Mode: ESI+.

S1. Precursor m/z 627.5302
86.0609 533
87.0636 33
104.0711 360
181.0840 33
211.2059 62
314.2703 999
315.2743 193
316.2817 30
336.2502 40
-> The ion at 314.2703 would be the monomer if this is a proton-bound dimer. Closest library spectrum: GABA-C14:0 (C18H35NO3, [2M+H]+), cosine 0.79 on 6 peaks; too weak to name it. No confident formula. Low-mass fragments fit 104.0711 C4H10NO2+, 86.0609 C4H8NO+. Observed at 445 s.

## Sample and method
Instrument: maXis
Study design: Crude synthetic mixtures of N-acyl amides, made with fatty acids of different chain lengths and unsaturation, were analysed by LC-MS/MS. The spectra serve as reference standards for reverse metabolomics searches of public datasets. There is no biological comparison.
Method: LC-MS/MS positive mode, maXis Q-ToF
Material: synthetic N-acyl amide mixture from C14:0 fatty acid
Run type: standard
Project: Synthetic mixtures of acyl amides
